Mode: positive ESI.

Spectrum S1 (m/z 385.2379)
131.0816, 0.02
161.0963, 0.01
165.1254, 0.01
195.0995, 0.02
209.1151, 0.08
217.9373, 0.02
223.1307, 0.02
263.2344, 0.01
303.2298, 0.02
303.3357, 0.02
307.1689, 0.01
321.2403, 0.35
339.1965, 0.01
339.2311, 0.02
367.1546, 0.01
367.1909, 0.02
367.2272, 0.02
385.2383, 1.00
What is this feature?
Tentative formulas, best first: C17H33N6O2S+, score 0.10. Small ions: 131.0816 C5H11N2O2+. Elutes at 11.0 min.

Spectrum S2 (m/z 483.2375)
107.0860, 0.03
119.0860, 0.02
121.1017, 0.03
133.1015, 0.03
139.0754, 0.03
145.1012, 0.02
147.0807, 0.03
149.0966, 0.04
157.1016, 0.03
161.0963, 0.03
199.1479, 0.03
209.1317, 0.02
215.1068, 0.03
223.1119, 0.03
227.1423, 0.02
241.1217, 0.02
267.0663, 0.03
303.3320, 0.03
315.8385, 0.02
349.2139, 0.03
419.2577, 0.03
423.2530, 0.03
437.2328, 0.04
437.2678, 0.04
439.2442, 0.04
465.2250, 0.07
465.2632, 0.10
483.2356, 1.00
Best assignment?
Neutral losses: CH2O2 to 437.2328. Small ions: 157.1016 C12H13+, 149.0966 C10H13O+, 145.1012 C11H13+, 133.1015 C10H13+, 121.1017 C9H13+, 119.0860 C9H11+, 107.0860 C8H11+. Elutes at 10.9 min.

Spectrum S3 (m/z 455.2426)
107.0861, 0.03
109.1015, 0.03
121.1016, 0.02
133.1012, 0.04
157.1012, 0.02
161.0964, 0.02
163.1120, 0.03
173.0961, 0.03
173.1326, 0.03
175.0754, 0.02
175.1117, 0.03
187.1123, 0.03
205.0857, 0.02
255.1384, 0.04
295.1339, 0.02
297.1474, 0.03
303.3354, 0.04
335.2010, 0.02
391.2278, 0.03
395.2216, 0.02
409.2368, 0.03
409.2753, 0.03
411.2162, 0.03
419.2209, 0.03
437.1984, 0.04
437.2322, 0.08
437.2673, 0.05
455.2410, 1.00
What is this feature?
Neutral losses: CH2O2 + H2O to 391.2278. Small ions: 173.1326 C13H17+, 157.1012 C12H13+, 133.1012 C10H13+, 121.1016 C9H13+, 109.1015 C8H13+, 107.0861 C8H11+. Elutes at 11.0 min.

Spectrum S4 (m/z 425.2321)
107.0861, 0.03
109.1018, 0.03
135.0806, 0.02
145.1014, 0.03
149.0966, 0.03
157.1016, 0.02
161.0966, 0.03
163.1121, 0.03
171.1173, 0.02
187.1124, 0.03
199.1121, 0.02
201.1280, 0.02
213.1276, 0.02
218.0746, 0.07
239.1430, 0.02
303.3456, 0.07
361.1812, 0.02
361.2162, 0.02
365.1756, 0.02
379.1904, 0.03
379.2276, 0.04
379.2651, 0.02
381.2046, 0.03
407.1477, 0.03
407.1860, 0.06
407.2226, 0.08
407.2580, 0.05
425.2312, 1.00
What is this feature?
Neutral losses: H2O to 407.2226, CH2O2 to 379.2276. Small ions: 171.1173 C13H15+, 163.1121 C11H15O+, 157.1016 C12H13+, 149.0966 C10H13O+, 145.1014 C11H13+, 109.1018 C8H13+, 107.0861 C8H11+. Elutes at 10.9 min.

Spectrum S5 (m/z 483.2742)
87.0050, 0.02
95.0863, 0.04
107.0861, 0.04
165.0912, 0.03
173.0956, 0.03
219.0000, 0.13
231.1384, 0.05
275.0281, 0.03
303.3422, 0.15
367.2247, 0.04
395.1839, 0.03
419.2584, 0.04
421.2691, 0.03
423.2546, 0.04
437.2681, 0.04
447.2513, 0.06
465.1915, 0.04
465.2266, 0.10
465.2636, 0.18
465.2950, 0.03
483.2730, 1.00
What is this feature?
Neutral losses: C2H4O2 to 423.2546. Small ions: 107.0861 C8H11+, 95.0863 C7H11+. Elutes at 11.0 min.

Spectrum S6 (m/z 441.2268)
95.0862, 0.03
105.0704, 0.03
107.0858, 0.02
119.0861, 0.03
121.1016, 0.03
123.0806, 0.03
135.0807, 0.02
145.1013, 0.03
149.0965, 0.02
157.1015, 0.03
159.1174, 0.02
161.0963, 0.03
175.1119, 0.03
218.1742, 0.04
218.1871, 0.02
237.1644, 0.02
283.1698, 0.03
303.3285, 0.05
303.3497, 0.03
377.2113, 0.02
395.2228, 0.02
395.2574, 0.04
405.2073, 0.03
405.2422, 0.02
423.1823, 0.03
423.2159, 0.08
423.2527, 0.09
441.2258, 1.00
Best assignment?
Neutral losses: 2 H2O to 405.2073, CH2O2 to 395.2228, CH2O2 + H2O to 377.2113. Small ions: 159.1174 C12H15+, 157.1015 C12H13+, 149.0965 C10H13O+, 145.1013 C11H13+, 135.0807 C9H11O+, 121.1016 C9H13+, 119.0861 C9H11+, 107.0858 C8H11+, 105.0704 C8H9+, 95.0862 C7H11+. Elutes at 10.9 min.

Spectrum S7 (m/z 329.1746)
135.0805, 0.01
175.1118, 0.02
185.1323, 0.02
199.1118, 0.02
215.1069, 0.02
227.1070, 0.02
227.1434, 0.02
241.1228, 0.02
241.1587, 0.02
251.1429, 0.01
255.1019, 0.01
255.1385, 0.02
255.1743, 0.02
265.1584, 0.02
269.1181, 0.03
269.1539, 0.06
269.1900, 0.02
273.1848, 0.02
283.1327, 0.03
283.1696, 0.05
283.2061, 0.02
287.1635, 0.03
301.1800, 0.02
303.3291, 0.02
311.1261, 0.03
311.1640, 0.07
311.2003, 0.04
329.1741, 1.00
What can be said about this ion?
Neutral losses: CO to 301.1800, CH2O2 to 283.1696, C2H4O2 to 269.1539, C2H2O3 to 255.1743. Elutes at 10.9 min.

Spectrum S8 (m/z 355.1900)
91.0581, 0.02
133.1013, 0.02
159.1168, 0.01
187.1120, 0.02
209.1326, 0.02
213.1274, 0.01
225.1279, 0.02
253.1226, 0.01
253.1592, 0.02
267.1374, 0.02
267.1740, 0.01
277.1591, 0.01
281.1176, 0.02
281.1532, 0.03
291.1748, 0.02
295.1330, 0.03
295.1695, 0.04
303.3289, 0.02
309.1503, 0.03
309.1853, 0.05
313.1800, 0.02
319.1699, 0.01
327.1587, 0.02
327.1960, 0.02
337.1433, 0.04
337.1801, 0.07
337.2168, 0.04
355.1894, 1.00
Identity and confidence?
Neutral losses: H2O to 337.1801, CH2O2 to 309.1853, C2H6O to 309.1503, C2H4O2 to 295.1695. Small ions: 133.1013 C10H13+. Elutes at 10.8 min.

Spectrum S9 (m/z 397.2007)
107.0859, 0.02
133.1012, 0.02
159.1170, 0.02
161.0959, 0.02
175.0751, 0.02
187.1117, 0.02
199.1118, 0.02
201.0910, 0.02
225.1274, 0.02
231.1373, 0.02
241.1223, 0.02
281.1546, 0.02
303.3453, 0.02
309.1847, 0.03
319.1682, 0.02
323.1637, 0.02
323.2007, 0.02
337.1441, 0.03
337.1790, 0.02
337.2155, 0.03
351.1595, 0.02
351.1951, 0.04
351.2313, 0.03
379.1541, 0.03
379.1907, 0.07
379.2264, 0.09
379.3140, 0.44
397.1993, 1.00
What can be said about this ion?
Neutral losses: H2O to 379.1907. Small ions: 107.0859 C8H11+. Elutes at 10.9 min.

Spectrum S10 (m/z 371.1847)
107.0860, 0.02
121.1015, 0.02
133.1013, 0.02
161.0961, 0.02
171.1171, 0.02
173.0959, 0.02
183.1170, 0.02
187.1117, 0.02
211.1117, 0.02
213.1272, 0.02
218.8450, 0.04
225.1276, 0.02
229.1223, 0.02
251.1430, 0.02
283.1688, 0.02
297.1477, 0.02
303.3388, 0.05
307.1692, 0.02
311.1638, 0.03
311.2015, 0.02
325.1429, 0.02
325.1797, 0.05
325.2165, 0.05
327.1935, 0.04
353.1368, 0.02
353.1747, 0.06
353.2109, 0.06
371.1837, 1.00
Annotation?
Neutral losses: H2O to 353.1747, CH2O2 to 325.1797, C2H4O2 to 311.1638, CH2O2 + H2O to 307.1692. Small ions: 171.1171 C13H15+, 133.1013 C10H13+, 121.1015 C9H13+, 107.0860 C8H11+. Elutes at 10.9 min.

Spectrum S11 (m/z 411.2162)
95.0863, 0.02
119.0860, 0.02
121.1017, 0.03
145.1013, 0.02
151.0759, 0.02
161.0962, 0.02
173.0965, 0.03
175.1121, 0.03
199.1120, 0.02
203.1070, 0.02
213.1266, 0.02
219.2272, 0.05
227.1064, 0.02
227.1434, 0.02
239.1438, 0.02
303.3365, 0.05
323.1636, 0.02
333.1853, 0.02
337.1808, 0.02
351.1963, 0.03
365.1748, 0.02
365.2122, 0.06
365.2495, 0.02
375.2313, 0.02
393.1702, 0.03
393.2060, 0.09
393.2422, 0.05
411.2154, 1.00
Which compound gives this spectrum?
Neutral losses: CH2O2 to 365.2122, C2H6O to 365.1748, C2H4O2 to 351.1963. Small ions: 145.1013 C11H13+, 121.1017 C9H13+, 119.0860 C9H11+, 95.0863 C7H11+. Elutes at 11.0 min.

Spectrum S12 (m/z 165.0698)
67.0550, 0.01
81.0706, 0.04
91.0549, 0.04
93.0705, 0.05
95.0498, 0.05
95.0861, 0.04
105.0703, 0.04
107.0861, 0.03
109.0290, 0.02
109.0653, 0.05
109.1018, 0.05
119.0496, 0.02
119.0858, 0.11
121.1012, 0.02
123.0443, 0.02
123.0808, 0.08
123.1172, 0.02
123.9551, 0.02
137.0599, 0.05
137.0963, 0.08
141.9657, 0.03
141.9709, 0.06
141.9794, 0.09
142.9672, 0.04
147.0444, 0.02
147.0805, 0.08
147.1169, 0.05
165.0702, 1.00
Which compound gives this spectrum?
Tentative composition C13H9+. Elutes at 11.0 min.

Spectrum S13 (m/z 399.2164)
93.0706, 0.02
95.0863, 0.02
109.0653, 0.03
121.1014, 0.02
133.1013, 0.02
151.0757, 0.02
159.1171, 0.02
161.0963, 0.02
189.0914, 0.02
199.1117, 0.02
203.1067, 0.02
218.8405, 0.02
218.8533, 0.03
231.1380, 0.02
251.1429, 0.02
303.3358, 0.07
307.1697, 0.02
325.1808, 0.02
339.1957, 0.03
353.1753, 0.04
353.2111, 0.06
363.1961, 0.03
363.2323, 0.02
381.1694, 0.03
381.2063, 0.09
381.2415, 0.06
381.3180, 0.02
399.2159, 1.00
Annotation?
Neutral losses: H2O to 381.2063, 2 H2O to 363.1961, C2H6O to 353.1753, C2H4O2 to 339.1957. Small ions: 159.1171 C12H15+, 133.1013 C10H13+, 121.1014 C9H13+, 109.0653 C7H9O+, 95.0863 C7H11+, 93.0706 C7H9+. Elutes at 10.9 min.

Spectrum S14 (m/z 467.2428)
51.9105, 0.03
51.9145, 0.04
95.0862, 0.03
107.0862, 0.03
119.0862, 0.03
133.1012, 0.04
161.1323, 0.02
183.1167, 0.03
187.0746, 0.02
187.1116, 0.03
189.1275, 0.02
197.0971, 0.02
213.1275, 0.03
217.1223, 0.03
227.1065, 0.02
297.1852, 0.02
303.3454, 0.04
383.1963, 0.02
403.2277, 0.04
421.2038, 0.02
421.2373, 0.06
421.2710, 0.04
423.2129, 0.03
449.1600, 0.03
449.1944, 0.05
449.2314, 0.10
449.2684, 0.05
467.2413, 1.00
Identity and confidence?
Neutral losses: C2H6O to 421.2038, CH2O2 + H2O to 403.2277. Small ions: 133.1012 C10H13+, 119.0862 C9H11+, 107.0862 C8H11+, 95.0862 C7H11+. Elutes at 10.9 min.

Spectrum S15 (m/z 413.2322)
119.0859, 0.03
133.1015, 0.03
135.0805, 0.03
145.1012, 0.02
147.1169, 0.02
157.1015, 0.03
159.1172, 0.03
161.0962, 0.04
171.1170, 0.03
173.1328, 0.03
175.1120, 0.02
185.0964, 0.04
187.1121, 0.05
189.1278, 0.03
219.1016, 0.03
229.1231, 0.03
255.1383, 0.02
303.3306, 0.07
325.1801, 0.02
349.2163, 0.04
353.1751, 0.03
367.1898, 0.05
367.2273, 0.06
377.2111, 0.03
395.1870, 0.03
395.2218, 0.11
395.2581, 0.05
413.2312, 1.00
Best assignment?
Neutral losses: CH2O2 to 367.2273. Small ions: 173.1328 C13H17+, 171.1170 C13H15+, 159.1172 C12H15+, 157.1015 C12H13+, 147.1169 C11H15+, 145.1012 C11H13+, 133.1015 C10H13+, 119.0859 C9H11+. Elutes at 11.0 min.

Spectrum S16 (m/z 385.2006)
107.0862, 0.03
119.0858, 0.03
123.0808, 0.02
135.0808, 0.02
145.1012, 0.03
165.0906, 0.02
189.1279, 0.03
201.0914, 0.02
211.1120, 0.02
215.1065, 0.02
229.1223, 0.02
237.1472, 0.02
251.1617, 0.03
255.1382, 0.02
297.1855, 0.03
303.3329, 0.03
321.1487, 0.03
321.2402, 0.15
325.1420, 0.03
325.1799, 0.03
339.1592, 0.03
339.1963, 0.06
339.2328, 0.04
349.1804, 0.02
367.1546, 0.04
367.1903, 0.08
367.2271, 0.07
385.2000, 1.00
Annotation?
Neutral losses: 2 H2O to 349.1804, CH2O2 to 339.1963, C2H6O to 339.1592, C2H4O2 to 325.1799. Small ions: 145.1012 C11H13+, 135.0808 C9H11O+, 123.0808 C8H11O+, 119.0858 C9H11+, 107.0862 C8H11+. Elutes at 10.9 min.

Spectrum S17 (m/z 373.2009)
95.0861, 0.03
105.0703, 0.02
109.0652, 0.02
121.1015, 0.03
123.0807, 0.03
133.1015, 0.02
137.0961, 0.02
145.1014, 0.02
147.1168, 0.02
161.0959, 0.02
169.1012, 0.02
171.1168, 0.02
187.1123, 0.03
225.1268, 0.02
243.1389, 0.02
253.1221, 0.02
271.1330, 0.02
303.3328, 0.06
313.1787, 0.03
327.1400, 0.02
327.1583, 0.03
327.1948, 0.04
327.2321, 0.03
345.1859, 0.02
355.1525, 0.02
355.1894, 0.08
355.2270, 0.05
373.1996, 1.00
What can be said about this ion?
Small ions: 169.1012 C13H13+, 147.1168 C11H15+, 145.1014 C11H13+, 133.1015 C10H13+, 123.0807 C8H11O+, 121.1015 C9H13+, 109.0652 C7H9O+, 105.0703 C8H9+, 95.0861 C7H11+. Elutes at 11.0 min.

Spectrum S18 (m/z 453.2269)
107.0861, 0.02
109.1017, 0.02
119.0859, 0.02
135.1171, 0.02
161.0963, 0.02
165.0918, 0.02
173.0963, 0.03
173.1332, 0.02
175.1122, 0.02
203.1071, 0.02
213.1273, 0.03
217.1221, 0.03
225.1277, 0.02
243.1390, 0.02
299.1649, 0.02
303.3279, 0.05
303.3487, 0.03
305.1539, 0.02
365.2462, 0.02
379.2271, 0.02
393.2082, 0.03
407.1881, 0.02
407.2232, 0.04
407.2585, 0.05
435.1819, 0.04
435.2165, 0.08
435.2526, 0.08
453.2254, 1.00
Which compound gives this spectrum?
Neutral losses: CH2O2 to 407.2232, C2H4O2 to 393.2082, C2H2O3 to 379.2271. Small ions: 173.1332 C13H17+, 135.1171 C10H15+, 119.0859 C9H11+, 109.1017 C8H13+, 107.0861 C8H11+. Elutes at 10.9 min.

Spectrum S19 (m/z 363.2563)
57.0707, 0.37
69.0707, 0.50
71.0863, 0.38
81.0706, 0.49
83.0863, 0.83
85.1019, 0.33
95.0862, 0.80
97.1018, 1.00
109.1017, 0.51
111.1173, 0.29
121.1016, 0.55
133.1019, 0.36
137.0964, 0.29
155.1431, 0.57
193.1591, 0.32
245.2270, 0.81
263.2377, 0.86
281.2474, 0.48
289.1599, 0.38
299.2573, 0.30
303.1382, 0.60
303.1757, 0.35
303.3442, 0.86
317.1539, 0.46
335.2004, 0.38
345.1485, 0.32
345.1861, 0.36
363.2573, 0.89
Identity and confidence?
Small ions: 137.0964 C9H13O+, 133.1019 C10H13+, 121.1016 C9H13+, 111.1173 C8H15+, 109.1017 C8H13+, 97.1018 C7H13+, 95.0862 C7H11+, 85.1019 C6H13+, 83.0863 C6H11+, 81.0706 C6H9+, 71.0863 C5H11+, 69.0707 C5H9+, 57.0707 C4H9+. Elutes at 10.9 min.

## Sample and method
Acquired on: Orbitrap QExactive HF
Preparation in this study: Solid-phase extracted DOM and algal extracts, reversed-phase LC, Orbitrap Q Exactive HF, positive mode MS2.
Run type: standard
Material: Suwannee River NOM reference standard
Study: DOM Interlab-LCMS 2021 - lab15
